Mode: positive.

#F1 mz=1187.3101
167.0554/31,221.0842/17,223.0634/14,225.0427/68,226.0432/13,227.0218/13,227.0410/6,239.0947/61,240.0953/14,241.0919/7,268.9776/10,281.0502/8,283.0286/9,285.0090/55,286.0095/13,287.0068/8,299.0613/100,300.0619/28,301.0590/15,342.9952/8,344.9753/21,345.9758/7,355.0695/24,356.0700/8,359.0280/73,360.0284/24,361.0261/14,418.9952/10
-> Reads as siloxane background ion. Estimated probability 0.95. Retention 3948 s.

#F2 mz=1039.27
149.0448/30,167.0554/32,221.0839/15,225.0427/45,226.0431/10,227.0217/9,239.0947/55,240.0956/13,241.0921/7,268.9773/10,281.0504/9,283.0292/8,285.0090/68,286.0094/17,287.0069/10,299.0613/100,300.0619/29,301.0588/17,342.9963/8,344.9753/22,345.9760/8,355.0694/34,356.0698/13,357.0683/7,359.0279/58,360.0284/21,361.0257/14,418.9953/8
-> Reads as siloxane background ion. Estimated probability 0.95. Retention 3949 s.

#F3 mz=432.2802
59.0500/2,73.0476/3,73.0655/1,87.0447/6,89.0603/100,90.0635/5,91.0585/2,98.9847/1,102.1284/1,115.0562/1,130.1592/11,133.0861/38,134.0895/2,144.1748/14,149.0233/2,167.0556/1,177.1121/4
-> Fragments with one fitting formula: 130.1592 C8H20N+, 89.0603 C4H9O2+, 87.0447 C4H7O2+. Commonly read as 89.0603 (polyethylene glycol unit), though other structures fit. Retention 3949 s.

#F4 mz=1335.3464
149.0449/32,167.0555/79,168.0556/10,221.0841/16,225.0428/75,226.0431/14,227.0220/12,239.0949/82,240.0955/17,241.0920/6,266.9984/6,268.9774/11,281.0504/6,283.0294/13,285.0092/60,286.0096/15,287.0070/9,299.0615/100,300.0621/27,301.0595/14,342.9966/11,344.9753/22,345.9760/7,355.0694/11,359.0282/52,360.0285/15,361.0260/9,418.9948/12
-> Reads as siloxane background ion. Estimated probability 0.95. Retention 3949 s.

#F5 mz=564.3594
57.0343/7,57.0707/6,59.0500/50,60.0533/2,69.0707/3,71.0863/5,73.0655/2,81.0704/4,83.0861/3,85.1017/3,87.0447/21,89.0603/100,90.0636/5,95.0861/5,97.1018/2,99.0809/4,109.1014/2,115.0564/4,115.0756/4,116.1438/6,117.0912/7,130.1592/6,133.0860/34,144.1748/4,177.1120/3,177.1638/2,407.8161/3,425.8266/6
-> Fragments with one fitting formula: 130.1592 C8H20N+, 117.0912 C6H13O2+, 116.1438 C7H18N+, 89.0603 C4H9O2+, 87.0447 C4H7O2+, 59.0500 C3H7O+. Commonly read as 89.0603 (polyethylene glycol unit), though other structures fit. Retention 3951 s.

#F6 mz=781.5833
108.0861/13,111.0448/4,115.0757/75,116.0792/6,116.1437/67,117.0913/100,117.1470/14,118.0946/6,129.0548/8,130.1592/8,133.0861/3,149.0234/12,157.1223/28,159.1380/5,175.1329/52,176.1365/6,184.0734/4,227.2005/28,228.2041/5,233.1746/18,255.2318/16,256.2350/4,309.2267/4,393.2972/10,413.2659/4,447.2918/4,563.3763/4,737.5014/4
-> Fragments with one fitting formula: 130.1592 C8H20N+, 129.0548 C6H9O3+, 117.0913 C6H13O2+, 116.1437 C7H18N+, 115.0757 C6H11O2+. Retention 3951 s.

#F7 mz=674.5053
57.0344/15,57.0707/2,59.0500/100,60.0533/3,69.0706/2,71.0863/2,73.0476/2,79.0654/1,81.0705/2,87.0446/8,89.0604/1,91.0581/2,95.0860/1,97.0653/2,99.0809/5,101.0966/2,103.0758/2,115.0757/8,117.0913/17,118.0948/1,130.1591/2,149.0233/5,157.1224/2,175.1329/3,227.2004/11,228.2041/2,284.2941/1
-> Fragments with one fitting formula: 117.0913 C6H13O2+, 115.0757 C6H11O2+, 87.0446 C4H7O2+, 59.0500 C3H7O+. Retention 3951 s.

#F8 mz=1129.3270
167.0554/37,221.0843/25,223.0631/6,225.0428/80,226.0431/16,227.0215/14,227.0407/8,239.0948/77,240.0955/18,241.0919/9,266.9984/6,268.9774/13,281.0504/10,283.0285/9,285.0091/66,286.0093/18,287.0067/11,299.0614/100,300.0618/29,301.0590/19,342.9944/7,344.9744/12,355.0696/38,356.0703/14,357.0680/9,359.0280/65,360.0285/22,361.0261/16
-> Reads as siloxane background ion. Estimated probability 0.95. Retention 3952 s.

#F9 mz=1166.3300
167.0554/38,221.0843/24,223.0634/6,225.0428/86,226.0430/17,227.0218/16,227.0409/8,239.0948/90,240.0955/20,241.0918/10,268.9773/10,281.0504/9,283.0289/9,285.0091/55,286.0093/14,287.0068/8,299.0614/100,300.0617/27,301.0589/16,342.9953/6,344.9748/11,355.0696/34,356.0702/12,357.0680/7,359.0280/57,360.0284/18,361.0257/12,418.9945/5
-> Reads as siloxane background ion. Estimated probability 0.95. Retention 3954 s.

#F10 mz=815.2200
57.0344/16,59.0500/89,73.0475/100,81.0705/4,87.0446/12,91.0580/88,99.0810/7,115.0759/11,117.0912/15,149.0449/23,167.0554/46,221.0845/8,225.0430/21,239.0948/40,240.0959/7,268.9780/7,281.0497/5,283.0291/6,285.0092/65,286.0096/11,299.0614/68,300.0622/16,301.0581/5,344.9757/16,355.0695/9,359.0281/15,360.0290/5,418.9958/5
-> Fragments with one fitting formula: 117.0912 C6H13O2+, 115.0759 C6H11O2+, 99.0810 C6H11O+, 87.0446 C4H7O2+, 59.0500 C3H7O+. Retention 3959 s.

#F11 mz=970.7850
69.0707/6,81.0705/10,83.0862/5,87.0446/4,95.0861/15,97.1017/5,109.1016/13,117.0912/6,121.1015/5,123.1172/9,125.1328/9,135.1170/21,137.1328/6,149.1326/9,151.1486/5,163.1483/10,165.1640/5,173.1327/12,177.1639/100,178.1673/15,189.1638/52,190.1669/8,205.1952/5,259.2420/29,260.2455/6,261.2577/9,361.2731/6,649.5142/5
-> Fragments with one fitting formula: 151.1486 C11H19+, 137.1328 C10H17+, 135.1170 C10H15+, 125.1328 C9H17+, 123.1172 C9H15+, 121.1015 C9H13+, 117.0912 C6H13O2+, 109.1016 C8H13+, 97.1017 C7H13+, 95.0861 C7H11+, 81.0705 C6H9+, 69.0707 C5H9+. Retention 3961 s.

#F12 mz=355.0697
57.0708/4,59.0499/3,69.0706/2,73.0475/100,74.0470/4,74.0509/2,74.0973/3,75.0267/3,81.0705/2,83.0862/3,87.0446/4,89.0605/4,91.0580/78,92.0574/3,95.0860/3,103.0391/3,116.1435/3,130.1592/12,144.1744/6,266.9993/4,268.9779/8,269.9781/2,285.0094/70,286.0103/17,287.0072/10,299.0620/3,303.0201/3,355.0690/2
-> Reads as siloxane background ion. Estimated probability 0.95. Retention 3961 s.

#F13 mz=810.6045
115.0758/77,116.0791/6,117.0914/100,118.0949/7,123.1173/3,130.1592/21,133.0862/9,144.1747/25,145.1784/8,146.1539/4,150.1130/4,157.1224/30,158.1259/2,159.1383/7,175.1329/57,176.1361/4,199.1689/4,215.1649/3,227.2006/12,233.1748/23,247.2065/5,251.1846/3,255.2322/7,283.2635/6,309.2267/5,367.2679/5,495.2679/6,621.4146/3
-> Fragments with one fitting formula: 159.1383 C9H19O2+, 130.1592 C8H20N+, 117.0914 C6H13O2+, 115.0758 C6H11O2+. Retention 3962 s.

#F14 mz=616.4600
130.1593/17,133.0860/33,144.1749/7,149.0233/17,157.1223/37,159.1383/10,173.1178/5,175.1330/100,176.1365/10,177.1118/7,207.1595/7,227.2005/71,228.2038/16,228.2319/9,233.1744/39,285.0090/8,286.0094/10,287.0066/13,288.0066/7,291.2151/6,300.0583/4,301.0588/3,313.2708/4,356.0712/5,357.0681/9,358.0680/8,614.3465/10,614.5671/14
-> Fragments with one fitting formula: 159.1383 C9H19O2+, 144.1749 C9H22N+, 130.1593 C8H20N+. Retention 3963 s.

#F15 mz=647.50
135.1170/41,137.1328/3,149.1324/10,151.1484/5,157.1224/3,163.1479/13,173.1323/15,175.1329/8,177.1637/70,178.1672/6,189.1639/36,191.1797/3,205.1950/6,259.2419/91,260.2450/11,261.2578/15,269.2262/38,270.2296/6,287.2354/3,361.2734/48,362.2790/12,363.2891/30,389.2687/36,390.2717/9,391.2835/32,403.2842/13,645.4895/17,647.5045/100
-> Fragments with one fitting formula: 151.1484 C11H19+, 135.1170 C10H15+. Retention 3964 s.

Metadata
Organism: Theonella swinhoei
MS platform: Q Exactive
Strain: yellow chemotype
Material: whole sponge
Dataset: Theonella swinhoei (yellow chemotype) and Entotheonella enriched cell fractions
